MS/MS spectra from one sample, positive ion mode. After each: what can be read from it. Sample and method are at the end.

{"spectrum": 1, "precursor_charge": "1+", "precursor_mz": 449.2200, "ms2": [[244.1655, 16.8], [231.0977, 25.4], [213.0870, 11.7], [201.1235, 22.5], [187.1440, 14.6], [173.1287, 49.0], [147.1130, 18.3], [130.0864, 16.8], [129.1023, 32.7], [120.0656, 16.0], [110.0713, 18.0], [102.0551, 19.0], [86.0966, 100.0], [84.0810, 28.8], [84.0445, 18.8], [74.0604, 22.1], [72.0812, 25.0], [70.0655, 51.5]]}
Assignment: Low-mass fragments fit 173.1287 C8H17N2O2+, 147.1130 C6H15N2O2+, 130.0864 C6H12NO2+, 120.0656 C4H10NO3+, 110.0713 C5H8N3+, 102.0551 C4H8NO2+, 86.0966 C5H12N+, 84.0810 C5H10N+, 84.0445 C4H6NO+, 74.0604 C3H8NO+, 72.0812 C4H10N+, 70.0655 C4H8N+. Possible markers: 110.0713 (histidine immonium), 86.0966 (leucine or isoleucine immonium), 84.0810 (lysine or pipecolate immonium). RT = 0.6 min

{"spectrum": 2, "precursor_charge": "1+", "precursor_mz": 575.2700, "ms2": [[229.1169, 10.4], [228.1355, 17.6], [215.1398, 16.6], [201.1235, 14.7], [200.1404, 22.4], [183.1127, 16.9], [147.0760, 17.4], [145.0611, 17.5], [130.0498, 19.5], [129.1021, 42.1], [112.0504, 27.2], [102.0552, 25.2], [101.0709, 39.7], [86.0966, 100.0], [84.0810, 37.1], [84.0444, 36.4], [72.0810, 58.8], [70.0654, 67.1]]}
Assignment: Low-mass fragments fit 147.0760 C5H11N2O3+, 145.0611 C5H9N2O3+, 130.0498 C5H8NO3+, 112.0504 C4H6N3O+, 102.0552 C4H8NO2+, 101.0709 C4H9N2O+, 86.0966 C5H12N+, 84.0810 C5H10N+, 84.0444 C4H6NO+, 72.0810 C4H10N+, 70.0654 C4H8N+. Possible markers: 86.0966 (leucine or isoleucine immonium), 84.0810 (lysine or pipecolate immonium), 84.0444 (glutamate or glutamine fragment). RT = 0.6 min

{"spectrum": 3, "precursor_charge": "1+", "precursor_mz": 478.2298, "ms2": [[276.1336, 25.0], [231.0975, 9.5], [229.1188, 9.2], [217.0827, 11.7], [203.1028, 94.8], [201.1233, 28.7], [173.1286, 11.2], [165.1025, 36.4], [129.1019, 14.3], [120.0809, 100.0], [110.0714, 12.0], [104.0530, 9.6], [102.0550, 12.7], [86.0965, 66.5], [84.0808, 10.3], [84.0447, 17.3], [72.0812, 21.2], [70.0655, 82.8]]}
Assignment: Likely formula C22H31N5O7 ([M+H]+, ion C22H32N5O7+). Estimated probability 0.80. RT = 0.7 min.
Peaks: 70.0655 C4H8N+; 72.0812 C4H10N+; 84.0447 C4H6NO+; 84.0808 C5H10N+; 86.0965 C5H12N+; 102.0550 C4H8NO2+; 110.0714 C5H8N3+; 120.0809 C8H10N+; 165.1025 C9H13N2O+; 173.1286 C8H17N2O2+; 201.1233 C9H17N2O3+; 203.1028 C8H15N2O4+; 217.0827 C8H13N2O5+; 229.1188 C10H17N2O4+; 231.0975 C9H15N2O5+; 276.1336 C14H18N3O3+
Structure candidates for C22H31N5O7 [M+H]+, most likely first: NC(=O)CCC(NC(=O)C(N)Cc1ccccc1)C(=O)N1CCCC1C(=O)NC(CO)C(=O)O (in silico), p=0.19; other, p=0.81

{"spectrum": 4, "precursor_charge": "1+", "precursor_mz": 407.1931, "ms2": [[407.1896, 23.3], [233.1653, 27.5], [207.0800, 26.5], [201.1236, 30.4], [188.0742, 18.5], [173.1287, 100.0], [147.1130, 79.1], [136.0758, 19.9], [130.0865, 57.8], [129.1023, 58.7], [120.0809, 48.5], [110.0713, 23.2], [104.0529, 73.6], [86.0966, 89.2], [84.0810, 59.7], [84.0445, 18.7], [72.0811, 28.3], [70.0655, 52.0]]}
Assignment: Ion formula probably C19H27N4O6+. Another ion of the same compound would help confirm this. Estimated probability 0.79. RT = 0.6 min.
Peaks: 70.0655 C4H8N+; 72.0811 C4H10N+; 84.0445 C4H6NO+; 84.0810 C5H10N+; 86.0966 C5H12N+; 110.0713 C5H8N3+; 120.0809 C8H10N+; 130.0865 C6H12NO2+; 136.0758 C8H10NO+; 147.1130 C6H15N2O2+; 173.1287 C8H17N2O2+; 201.1236 C9H17N2O3+; 207.0800 C15H11O+; 233.1653 C14H21N2O+; 407.1896 precursor

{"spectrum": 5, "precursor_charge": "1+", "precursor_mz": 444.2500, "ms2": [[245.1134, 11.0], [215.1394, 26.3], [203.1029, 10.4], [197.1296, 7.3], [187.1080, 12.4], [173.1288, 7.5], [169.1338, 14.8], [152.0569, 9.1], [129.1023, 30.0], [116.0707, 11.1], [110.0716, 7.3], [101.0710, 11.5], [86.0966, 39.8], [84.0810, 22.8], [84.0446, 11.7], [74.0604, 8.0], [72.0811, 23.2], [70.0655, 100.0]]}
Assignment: Low-mass fragments fit 173.1288 C8H17N2O2+, 169.1338 C9H17N2O+, 116.0707 C5H10NO2+, 110.0716 C5H8N3+, 101.0710 C4H9N2O+, 86.0966 C5H12N+, 84.0810 C5H10N+, 84.0446 C4H6NO+, 74.0604 C3H8NO+, 72.0811 C4H10N+, 70.0655 C4H8N+. Possible markers: 86.0966 (leucine or isoleucine immonium), 84.0810 (lysine or pipecolate immonium), 70.0655 (proline immonium). Ranked ion formulas (unconfirmed): C24H34N3O5+ (93% of fragment height). RT = 0.6 min

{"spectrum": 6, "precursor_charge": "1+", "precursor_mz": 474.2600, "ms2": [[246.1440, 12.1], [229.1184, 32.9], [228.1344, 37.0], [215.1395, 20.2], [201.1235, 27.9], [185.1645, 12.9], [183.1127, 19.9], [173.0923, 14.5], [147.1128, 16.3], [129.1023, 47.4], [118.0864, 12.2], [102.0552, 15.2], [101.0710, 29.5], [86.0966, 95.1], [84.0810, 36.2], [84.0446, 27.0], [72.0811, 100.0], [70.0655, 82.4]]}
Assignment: Low-mass fragments fit 173.0923 C7H13N2O3+, 147.1128 C6H15N2O2+, 118.0864 C5H12NO2+, 102.0552 C4H8NO2+, 101.0710 C4H9N2O+, 86.0966 C5H12N+, 84.0810 C5H10N+, 84.0446 C4H6NO+, 72.0811 C4H10N+, 70.0655 C4H8N+. Possible markers: 86.0966 (leucine or isoleucine immonium), 84.0810 (lysine or pipecolate immonium), 84.0446 (glutamate or glutamine fragment). Ranked ion formulas (unconfirmed): C25H36N3O6+ (97% of fragment height). RT = 0.7 min

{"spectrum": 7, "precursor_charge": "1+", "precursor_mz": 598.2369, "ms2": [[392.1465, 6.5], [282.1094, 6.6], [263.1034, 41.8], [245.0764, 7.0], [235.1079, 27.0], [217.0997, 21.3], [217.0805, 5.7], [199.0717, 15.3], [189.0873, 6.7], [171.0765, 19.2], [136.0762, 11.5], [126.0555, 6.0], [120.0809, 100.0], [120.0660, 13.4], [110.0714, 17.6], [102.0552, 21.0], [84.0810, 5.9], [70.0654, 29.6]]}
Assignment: Likely formula C25H35N5O12 ([M+H]+, ion C25H36N5O12+). A better scan would help confirm this. Estimated probability 0.88. RT = 0.7 min.
Peaks: 70.0654 C4H8N+; 84.0810 C5H10N+; 102.0552 C4H8NO2+; 110.0714 C5H8N3+; 120.0660 C4H10NO3+; 120.0809 C8H10N+; 126.0555 C6H8NO2+; 136.0762 C8H10NO+; 171.0765 C7H11N2O3+; 189.0873 C7H13N2O4+; 199.0717 C8H11N2O4+; 235.1079 C12H15N2O3+; 245.0764 C9H13N2O6+; 263.1034 C13H15N2O4+; 282.1094 C12H16N3O5+; 392.1465 C18H22N3O7+
Structure candidates for C25H35N5O12 [M+H]+, most likely first: CC(O)C(NC(=O)C(CO)NC(=O)C(CCC(=O)O)NC(=O)C(CC(=O)O)NC(=O)C(N)Cc1ccccc1)C(=O)O (in silico), p=0.17; other, p=0.83

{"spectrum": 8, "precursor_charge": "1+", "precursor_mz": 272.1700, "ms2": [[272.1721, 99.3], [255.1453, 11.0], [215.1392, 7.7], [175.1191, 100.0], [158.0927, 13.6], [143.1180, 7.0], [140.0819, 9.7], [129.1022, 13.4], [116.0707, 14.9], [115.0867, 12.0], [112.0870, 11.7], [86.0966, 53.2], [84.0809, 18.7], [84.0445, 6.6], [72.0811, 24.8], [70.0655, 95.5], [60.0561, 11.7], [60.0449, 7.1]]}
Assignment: Low-mass fragments fit 143.1180 C7H15N2O+, 140.0819 C6H10N3O+, 115.0867 C5H11N2O+, 112.0870 C5H10N3+, 86.0966 C5H12N+, 84.0809 C5H10N+, 72.0811 C4H10N+, 70.0655 C4H8N+, 60.0449 C2H6NO+. Possible markers: 86.0966 (leucine or isoleucine immonium), 84.0809 (lysine or pipecolate immonium), 70.0655 (proline immonium). RT = 0.6 min

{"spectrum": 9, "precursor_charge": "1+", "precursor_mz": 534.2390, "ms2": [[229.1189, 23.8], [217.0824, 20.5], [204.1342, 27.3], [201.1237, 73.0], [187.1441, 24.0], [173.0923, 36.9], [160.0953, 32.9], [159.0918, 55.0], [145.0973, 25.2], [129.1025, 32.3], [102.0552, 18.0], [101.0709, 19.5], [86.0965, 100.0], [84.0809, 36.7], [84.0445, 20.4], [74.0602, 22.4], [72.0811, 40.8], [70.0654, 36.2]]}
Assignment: Ion formula probably C21H36N5O11+. Estimated probability 0.65. RT = 0.6 min.
Peaks: 70.0654 C4H8N+; 72.0811 C4H10N+; 74.0602 C3H8NO+; 84.0445 C4H6NO+; 84.0809 C5H10N+; 86.0965 C5H12N+; 101.0709 C4H9N2O+; 102.0552 C4H8NO2+; 145.0973 C6H13N2O2+; 159.0918 C10H11N2+; 173.0923 C7H13N2O3+; 187.1441 C9H19N2O2+; 201.1237 C9H17N2O3+; 204.1342 C8H18N3O3+; 217.0824 C8H13N2O5+; 229.1189 C10H17N2O4+

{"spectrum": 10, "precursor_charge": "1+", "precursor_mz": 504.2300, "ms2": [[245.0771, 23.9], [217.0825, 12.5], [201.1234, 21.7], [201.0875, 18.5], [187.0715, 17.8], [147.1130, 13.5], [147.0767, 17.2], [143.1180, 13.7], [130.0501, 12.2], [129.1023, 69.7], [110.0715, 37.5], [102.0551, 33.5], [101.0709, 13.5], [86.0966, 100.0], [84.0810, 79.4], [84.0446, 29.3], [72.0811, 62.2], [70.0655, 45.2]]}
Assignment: Ion formula probably C20H34N5O10+. Estimated probability 0.75. RT = 0.6 min.
Peaks: 70.0655 C4H8N+; 72.0811 C4H10N+; 84.0446 C4H6NO+; 84.0810 C5H10N+; 86.0966 C5H12N+; 101.0709 C4H9N2O+; 102.0551 C4H8NO2+; 110.0715 C5H8N3+; 130.0501 C5H8NO3+; 143.1180 C7H15N2O+; 147.0767 C5H11N2O3+; 147.1130 C6H15N2O2+; 187.0715 C7H11N2O4+; 201.0875 C8H13N2O4+; 201.1234 C9H17N2O3+; 217.0825 C8H13N2O5+; 245.0771 C9H13N2O6+

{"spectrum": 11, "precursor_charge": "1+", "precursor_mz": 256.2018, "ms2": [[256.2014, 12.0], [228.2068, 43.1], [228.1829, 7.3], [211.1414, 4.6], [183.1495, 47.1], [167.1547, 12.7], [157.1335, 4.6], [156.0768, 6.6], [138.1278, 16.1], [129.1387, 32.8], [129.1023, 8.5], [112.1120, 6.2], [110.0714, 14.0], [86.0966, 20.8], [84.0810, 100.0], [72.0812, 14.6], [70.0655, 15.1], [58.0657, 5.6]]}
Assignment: Ion formula probably C13H26N3O2+. Estimated probability 0.71. RT = 0.7 min.
Peaks: 58.0657 C3H8N+; 70.0655 C4H8N+; 72.0812 C4H10N+; 84.0810 C5H10N+; 86.0966 C5H12N+; 110.0714 C5H8N3+; 112.1120 C7H14N+; 129.1387 C7H17N2+; 138.1278 C9H16N+; 156.0768 C6H10N3O2+; 157.1335 C8H17N2O+ loss of C5H9NO; 167.1547 C10H19N2+ loss of C3H7NO2; 183.1495 C10H19N2O+ loss of C3H7NO; 228.2068 C12H26N3O+ loss of CO; 256.2014 precursor

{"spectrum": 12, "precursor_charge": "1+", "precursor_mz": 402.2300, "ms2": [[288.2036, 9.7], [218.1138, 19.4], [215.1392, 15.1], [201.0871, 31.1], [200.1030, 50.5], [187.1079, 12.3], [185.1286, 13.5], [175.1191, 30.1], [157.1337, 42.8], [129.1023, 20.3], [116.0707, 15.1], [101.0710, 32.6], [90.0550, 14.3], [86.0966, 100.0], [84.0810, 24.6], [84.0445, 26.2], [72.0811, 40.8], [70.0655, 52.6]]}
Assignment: Low-mass fragments fit 157.1337 C8H17N2O+, 116.0707 C5H10NO2+, 101.0710 C4H9N2O+, 90.0550 C3H8NO2+, 86.0966 C5H12N+, 84.0810 C5H10N+, 84.0445 C4H6NO+, 72.0811 C4H10N+, 70.0655 C4H8N+. Possible markers: 86.0966 (leucine or isoleucine immonium), 84.0810 (lysine or pipecolate immonium), 84.0445 (glutamate or glutamine fragment). RT = 0.6 min

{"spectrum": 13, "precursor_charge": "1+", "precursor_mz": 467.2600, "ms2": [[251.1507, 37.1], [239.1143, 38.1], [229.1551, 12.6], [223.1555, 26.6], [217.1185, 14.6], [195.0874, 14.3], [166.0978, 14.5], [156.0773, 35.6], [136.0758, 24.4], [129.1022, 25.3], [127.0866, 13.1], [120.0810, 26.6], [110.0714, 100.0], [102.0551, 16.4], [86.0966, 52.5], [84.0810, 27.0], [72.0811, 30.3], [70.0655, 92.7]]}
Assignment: Likely formula C21H34N6O6 ([M+H]+, ion C21H35N6O6+). Estimated probability 0.83. RT = 0.7 min.
Peaks: 70.0655 C4H8N+; 72.0811 C4H10N+; 84.0810 C5H10N+; 86.0966 C5H12N+; 102.0551 C4H8NO2+; 110.0714 C5H8N3+; 120.0810 C8H10N+; 127.0866 C6H11N2O+; 136.0758 C8H10NO+; 156.0773 C6H10N3O2+; 166.0978 C8H12N3O+; 217.1185 C9H17N2O4+; 223.1555 C11H19N4O+; 229.1551 C11H21N2O3+; 239.1143 C10H15N4O3+; 251.1507 C12H19N4O2+
Structure candidates for C21H34N6O6 [M+H]+, most likely first: CC(C)CC(N)C(=O)NC(Cc1cnc[nH]1)C(=O)NC(C(=O)N1CCCC1C(=O)O)C(C)O (in silico), p=0.08; CCC(C)C(N)C(=O)NC(Cc1cnc[nH]1)C(=O)NC(C(=O)N1CCCC1C(=O)O)C(C)O (in silico), p=0.04; other, p=0.88

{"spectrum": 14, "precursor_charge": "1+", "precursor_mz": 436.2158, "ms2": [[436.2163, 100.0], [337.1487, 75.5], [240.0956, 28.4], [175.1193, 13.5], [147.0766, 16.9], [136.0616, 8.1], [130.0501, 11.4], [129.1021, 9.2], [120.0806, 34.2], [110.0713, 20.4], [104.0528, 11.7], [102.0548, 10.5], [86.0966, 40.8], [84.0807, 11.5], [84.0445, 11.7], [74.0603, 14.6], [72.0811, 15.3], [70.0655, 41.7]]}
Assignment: Likely formula C18H31N5O6 ([M+Na]+, ion C18H31N5NaO6+). Estimated probability 0.77. RT = 0.8 min.
Peaks: 70.0655 C4H8N+; 72.0811 C4H10N+; 74.0603 C3H8NO+; 84.0445 C4H6NO+; 84.0807 C5H10N+; 86.0966 C5H12N+; 102.0548 C4H8NO2+; 110.0713 C5H8N3+; 120.0806 C8H10N+; 130.0501 C5H8NO3+; 136.0616 C5H6N5+; 147.0766 C5H11N2O3+; 175.1193 C6H15N4O2+; 240.0956 C8H15N3NaO4+; 337.1487 C13H22N4NaO5+ loss of C5H9NO; 436.2163 precursor

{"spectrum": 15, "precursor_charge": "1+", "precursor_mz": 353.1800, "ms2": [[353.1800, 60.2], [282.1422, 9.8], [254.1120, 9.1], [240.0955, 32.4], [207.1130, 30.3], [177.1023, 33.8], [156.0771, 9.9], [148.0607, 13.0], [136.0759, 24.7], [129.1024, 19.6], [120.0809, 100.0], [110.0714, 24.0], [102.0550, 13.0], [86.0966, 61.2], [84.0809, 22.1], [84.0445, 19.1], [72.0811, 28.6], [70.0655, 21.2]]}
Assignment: Likely formula C14H26N4O5 ([M+Na]+, ion C14H26N4NaO5+). Another ion of the same compound would help confirm this. Estimated probability 0.76. RT = 0.7 min.
Peaks: 70.0655 C4H8N+; 72.0811 C4H10N+; 84.0445 C4H6NO+; 84.0809 C5H10N+; 86.0966 C5H12N+; 102.0550 C4H8NO2+; 110.0714 C5H8N3+; 120.0809 C8H10N+; 136.0759 C8H10NO+; 148.0607 C5H10NO4+; 156.0771 C6H10N3O2+; 177.1023 C10H13N2O+; 207.1130 C11H15N2O2+; 240.0955 C8H15N3NaO4+; 254.1120 C9H17N3NaO4+ loss of C5H9NO; 282.1422 C11H21N3NaO4+ loss of C3H5NO; 353.1800 precursor

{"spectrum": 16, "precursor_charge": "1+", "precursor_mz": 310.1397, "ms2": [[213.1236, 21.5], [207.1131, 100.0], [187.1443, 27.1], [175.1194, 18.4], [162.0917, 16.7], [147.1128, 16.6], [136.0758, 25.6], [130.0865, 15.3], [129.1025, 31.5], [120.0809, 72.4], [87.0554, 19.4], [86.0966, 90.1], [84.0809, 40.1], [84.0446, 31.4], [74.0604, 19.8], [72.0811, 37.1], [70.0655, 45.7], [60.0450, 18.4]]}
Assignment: Likely Ser-Phe-Gly, NC(CO)C(=O)NC(Cc1ccccc1)C(=O)NCC(=O)O or a close isomer (C14H19N3O5, [M+H]+). Estimated probability 0.70. RT = 0.7 min.
Peaks: 60.0450 C2H6NO+; 70.0655 C4H8N+; 72.0811 C4H10N+; 74.0604 C3H8NO+; 84.0446 C4H6NO+; 84.0809 C5H10N+; 86.0966 C5H12N+; 87.0554 C3H7N2O+; 120.0809 C8H10N+; 130.0865 C6H12NO2+; 136.0758 C8H10NO+; 147.1128 C6H15N2O2+; 162.0917 C10H12NO+; 207.1131 C11H15N2O2+; 213.1236 C10H17N2O3+ loss of C4H3NO2
Structure candidates for C14H19N3O5 [M+H]+, most likely first: Ser-Phe-Gly, NC(CO)C(=O)NC(Cc1ccccc1)C(=O)NCC(=O)O, p=0.70; other, p=0.30

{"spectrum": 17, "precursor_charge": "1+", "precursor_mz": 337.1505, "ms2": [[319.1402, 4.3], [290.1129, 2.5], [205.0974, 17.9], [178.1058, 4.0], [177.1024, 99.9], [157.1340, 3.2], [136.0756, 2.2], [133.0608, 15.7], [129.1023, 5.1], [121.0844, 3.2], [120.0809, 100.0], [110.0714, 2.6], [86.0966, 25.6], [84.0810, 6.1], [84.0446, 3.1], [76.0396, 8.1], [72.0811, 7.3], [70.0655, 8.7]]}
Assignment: [M+H]+ of C15H20N4O5; a weak lead is NCC(=O)NC(Cc1ccccc1)C(=O)NCC(=O)NCC(=O)O or something close to it. Estimated probability 0.52. RT = 0.7 min.
Peaks: 70.0655 C4H8N+; 72.0811 C4H10N+; 76.0396 C2H6NO2+; 84.0810 C5H10N+; 86.0966 C5H12N+; 120.0809 C8H10N+; 133.0608 C4H9N2O3+; 177.1024 C10H13N2O+; 205.0974 C11H13N2O2+; 319.1402 C15H19N4O4+ loss of H2O
Structure candidates for C15H20N4O5 [M+H]+, most likely first: NCC(=O)NC(Cc1ccccc1)C(=O)NCC(=O)NCC(=O)O, p=0.52; other, p=0.48

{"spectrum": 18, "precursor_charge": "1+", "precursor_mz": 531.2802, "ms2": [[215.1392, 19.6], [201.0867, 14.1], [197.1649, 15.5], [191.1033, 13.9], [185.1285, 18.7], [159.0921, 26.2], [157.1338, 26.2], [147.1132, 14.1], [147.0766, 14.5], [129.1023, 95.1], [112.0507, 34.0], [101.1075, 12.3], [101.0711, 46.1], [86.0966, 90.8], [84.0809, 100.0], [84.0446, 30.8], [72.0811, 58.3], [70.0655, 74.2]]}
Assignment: Low-mass fragments fit 159.0921 C10H11N2+, 157.1338 C8H17N2O+, 147.1132 C6H15N2O2+, 147.0766 C5H11N2O3+, 112.0507 C4H6N3O+, 101.1075 C5H13N2+, 101.0711 C4H9N2O+, 86.0966 C5H12N+, 84.0809 C5H10N+, 84.0446 C4H6NO+, 72.0811 C4H10N+, 70.0655 C4H8N+. Possible markers: 159.0921 (tryptophan immonium), 86.0966 (leucine or isoleucine immonium), 84.0809 (lysine or pipecolate immonium). RT = 0.6 min

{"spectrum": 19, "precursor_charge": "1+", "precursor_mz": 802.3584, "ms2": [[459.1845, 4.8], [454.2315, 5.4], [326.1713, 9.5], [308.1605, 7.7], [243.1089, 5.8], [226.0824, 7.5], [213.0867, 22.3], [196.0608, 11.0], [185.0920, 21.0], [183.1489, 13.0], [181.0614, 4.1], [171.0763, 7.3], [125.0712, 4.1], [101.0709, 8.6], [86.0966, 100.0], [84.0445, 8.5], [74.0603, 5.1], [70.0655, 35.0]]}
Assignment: Likely formula C32H51N9O15 ([M+H]+, ion C32H52N9O15+). Estimated probability 0.76. RT = 0.7 min.
Peaks: 70.0655 C4H8N+; 74.0603 C3H8NO+; 84.0445 C4H6NO+; 86.0966 C5H12N+; 101.0709 C4H9N2O+; 125.0712 C6H9N2O+; 171.0763 C7H11N2O3+; 181.0614 C8H9N2O3+; 183.1489 C10H19N2O+; 185.0920 C8H13N2O3+; 196.0608 C9H10NO4+; 213.0867 C9H13N2O4+; 226.0824 C9H12N3O4+; 243.1089 C9H15N4O4+; 308.1605 C15H22N3O4+; 326.1713 C15H24N3O5+; 459.1845 C17H27N6O9+
Structure candidates for C32H51N9O15 [M+H]+, most likely first: CCC(C)C(NC(=O)C1CCCN1C(=O)C(N)CC(=O)O)C(=O)NC(CCC(N)=O)C(=O)NC(CC(N)=O)C(=O)NC(C(=O)NC(CC(=O)O)C(=O)O)C(C)O (in silico), p=0.17; other, p=0.83

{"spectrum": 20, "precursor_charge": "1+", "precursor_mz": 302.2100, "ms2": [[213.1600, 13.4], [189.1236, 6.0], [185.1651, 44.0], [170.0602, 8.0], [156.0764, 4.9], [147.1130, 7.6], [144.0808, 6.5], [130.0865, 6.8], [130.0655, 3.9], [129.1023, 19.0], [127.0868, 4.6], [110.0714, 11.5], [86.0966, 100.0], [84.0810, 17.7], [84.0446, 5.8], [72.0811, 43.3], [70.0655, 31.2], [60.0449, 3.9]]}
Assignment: Low-mass fragments fit 144.0808 C10H10N+, 130.0865 C6H12NO2+, 110.0714 C5H8N3+, 86.0966 C5H12N+, 84.0810 C5H10N+, 84.0446 C4H6NO+, 72.0811 C4H10N+, 70.0655 C4H8N+. Possible markers: 86.0966 (leucine or isoleucine immonium), 84.0810 (lysine or pipecolate immonium), 70.0655 (proline immonium). RT = 0.7 min

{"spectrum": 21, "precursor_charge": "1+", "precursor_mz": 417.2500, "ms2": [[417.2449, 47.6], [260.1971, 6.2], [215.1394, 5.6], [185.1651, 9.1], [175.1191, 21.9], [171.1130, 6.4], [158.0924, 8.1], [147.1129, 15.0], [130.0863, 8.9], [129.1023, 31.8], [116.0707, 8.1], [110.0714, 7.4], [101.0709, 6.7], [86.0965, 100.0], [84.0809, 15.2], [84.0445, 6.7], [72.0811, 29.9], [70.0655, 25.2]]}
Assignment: Low-mass fragments fit 171.1130 C8H15N2O2+, 158.0924 C6H12N3O2+, 147.1129 C6H15N2O2+, 130.0863 C6H12NO2+, 116.0707 C5H10NO2+, 110.0714 C5H8N3+, 101.0709 C4H9N2O+, 86.0965 C5H12N+, 84.0809 C5H10N+, 84.0445 C4H6NO+, 72.0811 C4H10N+, 70.0655 C4H8N+. Possible markers: 86.0965 (leucine or isoleucine immonium), 84.0809 (lysine or pipecolate immonium), 70.0655 (proline immonium). Ranked ion formulas (unconfirmed): C22H33N4O4+ (100% of fragment height). RT = 0.6 min

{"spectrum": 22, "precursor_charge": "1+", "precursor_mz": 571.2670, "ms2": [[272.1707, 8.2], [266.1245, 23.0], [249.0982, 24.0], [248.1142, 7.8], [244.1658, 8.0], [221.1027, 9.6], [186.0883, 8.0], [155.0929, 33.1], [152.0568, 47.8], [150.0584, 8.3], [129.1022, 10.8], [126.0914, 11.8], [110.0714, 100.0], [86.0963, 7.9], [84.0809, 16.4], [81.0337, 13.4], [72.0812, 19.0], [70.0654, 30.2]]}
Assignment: Likely CSCCC(NC(=O)C(NC(=O)CNC(=O)C(CCC(N)=O)NC(=O)C(N)Cc1cnc[nH]1)C(C)C)C(=O)O or a close isomer (C23H38N8O7S, [M+H]+). Estimated probability 0.71. RT = 0.6 min.
Peaks: 70.0654 C4H8N+; 72.0812 C4H10N+; 81.0337 C5H5O+; 84.0809 C5H10N+; 86.0963 C5H12N+; 110.0714 C5H8N3+; 126.0914 C7H12NO+; 150.0584 C5H12NO2S+; 152.0568 C5H6N5O+; 155.0929 C6H11N4O+; 186.0883 C7H12N3O3+; 244.1658 C11H22N3O3+; 248.1142 C11H14N5O2+; 249.0982 C11H13N4O3+
Structure candidates for C23H38N8O7S [M+H]+, most likely first: CSCCC(NC(=O)C(NC(=O)CNC(=O)C(CCC(N)=O)NC(=O)C(N)Cc1cnc[nH]1)C(C)C)C(=O)O, p=0.71; other, p=0.29

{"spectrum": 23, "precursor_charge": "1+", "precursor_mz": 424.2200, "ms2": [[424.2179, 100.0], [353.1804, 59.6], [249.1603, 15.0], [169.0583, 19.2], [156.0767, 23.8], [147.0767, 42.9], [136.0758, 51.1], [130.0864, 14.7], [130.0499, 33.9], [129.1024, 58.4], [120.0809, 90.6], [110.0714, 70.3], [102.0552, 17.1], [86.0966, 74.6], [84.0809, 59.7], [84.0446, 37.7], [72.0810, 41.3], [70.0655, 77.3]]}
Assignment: Low-mass fragments fit 156.0767 C6H10N3O2+, 147.0767 C5H11N2O3+, 136.0758 C8H10NO+, 130.0864 C6H12NO2+, 130.0499 C5H8NO3+, 120.0809 C8H10N+, 110.0714 C5H8N3+, 102.0552 C4H8NO2+, 86.0966 C5H12N+, 84.0809 C5H10N+, 84.0446 C4H6NO+, 72.0810 C4H10N+, 70.0655 C4H8N+. Possible markers: 136.0758 (tyrosine immonium), 120.0809 (phenylalanine immonium), 110.0714 (histidine immonium). RT = 0.6 min

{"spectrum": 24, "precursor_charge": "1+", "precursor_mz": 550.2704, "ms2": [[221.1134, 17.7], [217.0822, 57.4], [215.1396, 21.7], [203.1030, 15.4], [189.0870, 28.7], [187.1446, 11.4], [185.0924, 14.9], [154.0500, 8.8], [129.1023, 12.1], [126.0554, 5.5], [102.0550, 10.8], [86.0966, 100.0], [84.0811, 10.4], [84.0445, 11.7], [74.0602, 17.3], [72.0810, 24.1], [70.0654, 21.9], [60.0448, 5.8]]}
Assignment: Ion formula probably C22H40N5O11+. Estimated probability 0.74. RT = 0.8 min.
Peaks: 60.0448 C2H6NO+; 70.0654 C4H8N+; 72.0810 C4H10N+; 74.0602 C3H8NO+; 84.0445 C4H6NO+; 84.0811 C5H10N+; 86.0966 C5H12N+; 102.0550 C4H8NO2+; 126.0554 C6H8NO2+; 154.0500 C7H8NO3+; 185.0924 C8H13N2O3+; 187.1446 C9H19N2O2+; 189.0870 C7H13N2O4+; 203.1030 C8H15N2O4+; 215.1396 C10H19N2O3+; 217.0822 C8H13N2O5+; 221.1134 C8H17N2O5+

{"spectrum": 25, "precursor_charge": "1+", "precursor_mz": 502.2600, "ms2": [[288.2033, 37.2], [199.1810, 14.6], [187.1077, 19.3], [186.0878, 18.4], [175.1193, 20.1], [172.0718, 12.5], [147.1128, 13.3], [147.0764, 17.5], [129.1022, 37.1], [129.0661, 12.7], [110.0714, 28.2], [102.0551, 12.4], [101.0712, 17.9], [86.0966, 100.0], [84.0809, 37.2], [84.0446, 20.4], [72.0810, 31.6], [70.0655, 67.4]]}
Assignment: Low-mass fragments fit 172.0718 C6H10N3O3+, 147.1128 C6H15N2O2+, 147.0764 C5H11N2O3+, 129.0661 C5H9N2O2+, 110.0714 C5H8N3+, 102.0551 C4H8NO2+, 101.0712 C4H9N2O+, 86.0966 C5H12N+, 84.0809 C5H10N+, 84.0446 C4H6NO+, 72.0810 C4H10N+, 70.0655 C4H8N+. Possible markers: 110.0714 (histidine immonium), 86.0966 (leucine or isoleucine immonium), 84.0809 (lysine or pipecolate immonium). RT = 0.7 min

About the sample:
Species: Mus musculus
Instrument: Q Exactive
Sample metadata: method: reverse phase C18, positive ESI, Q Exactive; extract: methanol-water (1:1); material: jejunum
Data set: ABX 3D Mouse Plates 1-16
